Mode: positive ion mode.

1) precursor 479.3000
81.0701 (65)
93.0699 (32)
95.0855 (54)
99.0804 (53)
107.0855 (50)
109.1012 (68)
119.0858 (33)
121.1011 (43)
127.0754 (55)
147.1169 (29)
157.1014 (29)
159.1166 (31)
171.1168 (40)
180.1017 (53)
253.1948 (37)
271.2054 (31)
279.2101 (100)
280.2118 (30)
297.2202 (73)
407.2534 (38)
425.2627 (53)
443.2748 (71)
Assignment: Ion formula probably C27H43O7+. This scan alone may not settle the call. tR 3.0 min.
Peak formulas, by exact mass: 81.0701 = C6H9+; 93.0699 = C7H9+; 95.0855 = C7H11+; 99.0804 = C6H11O+; 107.0855 = C8H11+; 109.1012 = C8H13+; 119.0858 = C9H11+; 127.0754 = C7H11O2+; 147.1169 = C11H15+; 157.1014 = C12H13+; 159.1166 = C12H15+; 171.1168 = C13H15+; 253.1948 = C19H25+; 271.2054 = C19H27O+; 297.2202 = C21H29O+

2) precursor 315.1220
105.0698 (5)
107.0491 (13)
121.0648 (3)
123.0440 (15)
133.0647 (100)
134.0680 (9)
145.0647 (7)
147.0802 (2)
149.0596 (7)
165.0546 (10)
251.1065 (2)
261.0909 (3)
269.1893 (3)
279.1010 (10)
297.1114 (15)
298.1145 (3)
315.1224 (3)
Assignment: Tentatively 6-Hydroxyenterolactone, O=C1OCC(Cc2cccc(O)c2)C1Cc1cc(O)ccc1O or a related isomer (C18H18O5, [M+H]+). tR 3.0 min.
Structure candidates for C18H18O5 [M+H]+, most likely first: 5-Hydroxyenterolactone, O=C1OCC(Cc2cccc(O)c2)C1Cc1cc(O)cc(O)c1 26%; 4'-Hydroxyenterolactone, O=C1OCC(Cc2ccc(O)c(O)c2)C1Cc1cccc(O)c1 10%; 4-Hydroxyenterolactone, O=C1OCC(Cc2cccc(O)c2)C1Cc1ccc(O)c(O)c1 8%; 6'-Hydroxyenterolactone, O=C1OCC(Cc2cc(O)ccc2O)C1Cc1cccc(O)c1 4%; 6-Hydroxyenterolactone, O=C1OCC(Cc2cccc(O)c2)C1Cc1cc(O)ccc1O 4%; not listed 48%
Peak formulas, by exact mass: 105.0698 = C8H9+; 107.0491 = C7H7O+; 123.0440 = C7H7O2+; 133.0647 = C9H9O+; 145.0647 = C10H9O+; 149.0596 = C9H9O2+; 165.0546 = C9H9O3+; 279.1010 = C18H15O3+ loss of 2 H2O; 297.1114 = C18H17O4+ loss of H2O; 315.1224 = precursor

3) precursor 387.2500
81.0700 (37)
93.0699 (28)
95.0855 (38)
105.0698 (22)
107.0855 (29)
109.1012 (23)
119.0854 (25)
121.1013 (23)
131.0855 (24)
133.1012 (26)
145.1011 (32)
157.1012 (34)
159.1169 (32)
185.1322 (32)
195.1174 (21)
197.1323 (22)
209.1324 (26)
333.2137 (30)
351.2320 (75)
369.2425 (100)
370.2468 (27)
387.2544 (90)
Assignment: Low-mass fragments fit 159.1169 C12H15+, 157.1012 C12H13+, 145.1011 C11H13+, 131.0855 C10H11+, 119.0854 C9H11+, 109.1012 C8H13+, 107.0855 C8H11+, 105.0698 C8H9+, 95.0855 C7H11+, 93.0699 C7H9+, 81.0700 C6H9+. tR 3.0 min.

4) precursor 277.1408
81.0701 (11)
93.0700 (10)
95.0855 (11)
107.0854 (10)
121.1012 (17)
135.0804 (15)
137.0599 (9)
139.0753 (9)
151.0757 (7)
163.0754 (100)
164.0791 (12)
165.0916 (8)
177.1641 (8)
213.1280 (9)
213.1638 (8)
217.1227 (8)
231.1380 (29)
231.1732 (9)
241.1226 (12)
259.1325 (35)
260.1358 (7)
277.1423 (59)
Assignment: Ion formula probably C14H22NaO4+. Another ion of the same compound would help confirm this. tR 3.1 min.
Peak formulas, by exact mass: 81.0701 = C6H9+; 93.0700 = C7H9+; 95.0855 = C7H11+; 107.0854 = C8H11+; 135.0804 = C9H11O+; 137.0599 = C8H9O2+; 139.0753 = C8H11O2+; 151.0757 = C9H11O2+; 163.0754 = C10H11O2+; 165.0916 = C10H13O2+; 217.1227 = C14H17O2+ loss of H5NaO2; 277.1423 = precursor

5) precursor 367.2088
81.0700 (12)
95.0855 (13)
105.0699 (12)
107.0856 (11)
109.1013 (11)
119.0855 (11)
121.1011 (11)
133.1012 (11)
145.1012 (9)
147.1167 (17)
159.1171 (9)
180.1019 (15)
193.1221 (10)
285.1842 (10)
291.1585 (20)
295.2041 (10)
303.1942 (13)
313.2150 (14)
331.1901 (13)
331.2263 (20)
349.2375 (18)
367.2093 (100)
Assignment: Ion formula probably C20H31O6+. This scan alone may not settle the call. tR 3.1 min.
Peak formulas, by exact mass: 81.0700 = C6H9+; 95.0855 = C7H11+; 105.0699 = C8H9+; 107.0856 = C8H11+; 109.1013 = C8H13+; 119.0855 = C9H11+; 145.1012 = C11H13+; 147.1167 = C11H15+; 159.1171 = C12H15+; 193.1221 = C12H17O2+; 285.1842 = C19H25O2+ loss of CH6O4; 291.1585 = C17H23O4+ loss of C3H8O2; 303.1942 = C19H27O3+ loss of CH2O2 + H2O; 331.1901 = C20H27O4+ loss of 2 H2O; 367.2093 = precursor

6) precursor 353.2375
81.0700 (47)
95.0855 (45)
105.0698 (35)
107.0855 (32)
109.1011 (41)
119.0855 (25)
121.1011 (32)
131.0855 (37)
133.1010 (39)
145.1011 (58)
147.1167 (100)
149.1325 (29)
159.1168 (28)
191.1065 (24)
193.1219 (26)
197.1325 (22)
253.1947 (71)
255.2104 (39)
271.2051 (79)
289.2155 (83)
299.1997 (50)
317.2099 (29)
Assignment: Low-mass fragments fit 159.1168 C12H15+, 149.1325 C11H17+, 147.1167 C11H15+, 145.1011 C11H13+, 131.0855 C10H11+, 119.0855 C9H11+, 109.1011 C8H13+, 107.0855 C8H11+, 105.0698 C8H9+, 95.0855 C7H11+, 81.0700 C6H9+. tR 3.0 min.

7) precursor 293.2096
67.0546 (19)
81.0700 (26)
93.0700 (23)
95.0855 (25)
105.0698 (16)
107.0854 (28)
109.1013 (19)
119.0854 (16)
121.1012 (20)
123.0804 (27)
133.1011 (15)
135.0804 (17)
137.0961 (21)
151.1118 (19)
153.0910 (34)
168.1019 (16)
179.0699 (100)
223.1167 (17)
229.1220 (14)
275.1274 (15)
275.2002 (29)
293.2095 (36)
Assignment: Ion formula probably C18H29O3+. tR 3.0 min.
Peak formulas, by exact mass: 67.0546 = C5H7+; 81.0700 = C6H9+; 93.0700 = C7H9+; 95.0855 = C7H11+; 105.0698 = C8H9+; 107.0854 = C8H11+; 109.1013 = C8H13+; 119.0854 = C9H11+; 123.0804 = C8H11O+; 135.0804 = C9H11O+; 137.0961 = C9H13O+; 151.1118 = C10H15O+; 153.0910 = C9H13O2+; 179.0699 = C10H11O3+; 275.2002 = C18H27O2+ loss of H2O; 293.2095 = precursor

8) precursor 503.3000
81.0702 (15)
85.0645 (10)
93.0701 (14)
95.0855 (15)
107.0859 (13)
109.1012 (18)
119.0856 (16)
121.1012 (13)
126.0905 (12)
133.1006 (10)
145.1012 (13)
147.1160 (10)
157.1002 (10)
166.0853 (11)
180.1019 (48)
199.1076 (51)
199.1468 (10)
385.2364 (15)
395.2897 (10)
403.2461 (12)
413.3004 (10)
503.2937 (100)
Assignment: Low-mass fragments fit 147.1160 C11H15+, 145.1012 C11H13+, 119.0856 C9H11+, 109.1012 C8H13+, 107.0859 C8H11+, 95.0855 C7H11+, 93.0701 C7H9+, 81.0702 C6H9+. tR 3.0 min.

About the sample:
Species: Rattus norvegicus
MS platform: Q Exactive
Preparation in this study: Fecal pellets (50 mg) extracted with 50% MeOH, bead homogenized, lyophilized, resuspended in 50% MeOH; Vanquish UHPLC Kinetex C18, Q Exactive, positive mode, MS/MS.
Material: feces
Data set: ONR RatStudy
